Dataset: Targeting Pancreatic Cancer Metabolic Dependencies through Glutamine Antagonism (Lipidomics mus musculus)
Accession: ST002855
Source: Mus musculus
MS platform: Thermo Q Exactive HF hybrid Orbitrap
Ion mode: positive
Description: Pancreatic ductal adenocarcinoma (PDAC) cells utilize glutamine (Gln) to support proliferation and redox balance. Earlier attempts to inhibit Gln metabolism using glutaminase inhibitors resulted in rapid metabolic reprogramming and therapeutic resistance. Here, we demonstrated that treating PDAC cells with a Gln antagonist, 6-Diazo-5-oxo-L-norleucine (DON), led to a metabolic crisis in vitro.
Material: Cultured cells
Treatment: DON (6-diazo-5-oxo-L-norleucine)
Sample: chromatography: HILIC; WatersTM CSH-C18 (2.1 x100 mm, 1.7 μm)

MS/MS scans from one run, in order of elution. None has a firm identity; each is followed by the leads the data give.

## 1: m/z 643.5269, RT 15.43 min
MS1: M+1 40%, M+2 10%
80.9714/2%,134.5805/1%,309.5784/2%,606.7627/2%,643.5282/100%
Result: Ion formula C39H72NaO5+; adduct and structure open. Another ion of the same compound would help confirm this.

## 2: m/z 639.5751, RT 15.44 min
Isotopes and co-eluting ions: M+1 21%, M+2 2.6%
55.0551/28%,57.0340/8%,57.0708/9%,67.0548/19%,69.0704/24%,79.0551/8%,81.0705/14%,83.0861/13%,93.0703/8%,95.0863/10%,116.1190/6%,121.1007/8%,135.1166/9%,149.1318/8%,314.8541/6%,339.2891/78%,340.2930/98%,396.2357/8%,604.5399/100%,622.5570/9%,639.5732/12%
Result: Ion formula C39H76NO5+; adduct and structure open. What was isolated is the M+1 isotope of that ion.

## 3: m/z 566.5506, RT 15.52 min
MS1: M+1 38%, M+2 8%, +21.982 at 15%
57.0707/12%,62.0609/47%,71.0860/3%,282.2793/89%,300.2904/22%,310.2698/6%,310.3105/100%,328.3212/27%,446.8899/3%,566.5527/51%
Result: Likely formula C36H71NO3 ([M+H]+, ion C36H72NO3+).

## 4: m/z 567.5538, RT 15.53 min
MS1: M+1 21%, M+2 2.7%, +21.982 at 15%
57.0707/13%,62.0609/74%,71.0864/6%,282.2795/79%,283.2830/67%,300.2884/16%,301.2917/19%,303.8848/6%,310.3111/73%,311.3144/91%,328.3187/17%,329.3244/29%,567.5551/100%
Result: Ion formula C36H72NO3+; adduct and structure open. What was isolated is the M+1 isotope of that ion.

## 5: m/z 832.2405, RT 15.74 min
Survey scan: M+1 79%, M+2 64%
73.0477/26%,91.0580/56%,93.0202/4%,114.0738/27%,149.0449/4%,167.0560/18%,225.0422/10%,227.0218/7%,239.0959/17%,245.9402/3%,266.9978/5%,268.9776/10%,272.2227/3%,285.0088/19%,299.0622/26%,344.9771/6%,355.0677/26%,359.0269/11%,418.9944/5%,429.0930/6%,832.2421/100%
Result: Reads as siloxane background ion.

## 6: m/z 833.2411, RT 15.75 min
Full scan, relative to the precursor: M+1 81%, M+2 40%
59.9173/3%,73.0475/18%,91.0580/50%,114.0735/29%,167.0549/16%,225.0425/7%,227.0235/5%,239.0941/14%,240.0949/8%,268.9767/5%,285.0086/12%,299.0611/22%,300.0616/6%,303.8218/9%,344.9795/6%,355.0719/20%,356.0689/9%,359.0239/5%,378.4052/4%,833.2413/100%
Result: Reads as siloxane background ion.

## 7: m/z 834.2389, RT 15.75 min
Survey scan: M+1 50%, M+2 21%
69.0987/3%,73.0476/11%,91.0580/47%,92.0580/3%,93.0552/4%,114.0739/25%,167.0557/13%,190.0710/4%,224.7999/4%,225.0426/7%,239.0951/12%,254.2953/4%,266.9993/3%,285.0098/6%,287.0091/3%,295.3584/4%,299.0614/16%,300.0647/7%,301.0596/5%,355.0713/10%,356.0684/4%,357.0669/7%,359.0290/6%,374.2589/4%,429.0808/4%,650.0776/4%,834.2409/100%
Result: Reads as siloxane background ion.

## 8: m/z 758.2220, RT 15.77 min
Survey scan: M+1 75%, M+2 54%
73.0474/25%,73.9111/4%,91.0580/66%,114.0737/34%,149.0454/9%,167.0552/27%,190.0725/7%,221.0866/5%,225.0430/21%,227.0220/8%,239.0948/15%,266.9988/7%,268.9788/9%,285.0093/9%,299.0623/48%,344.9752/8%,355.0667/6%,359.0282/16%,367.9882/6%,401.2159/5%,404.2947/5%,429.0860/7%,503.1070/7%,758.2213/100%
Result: Reads as siloxane background ion.
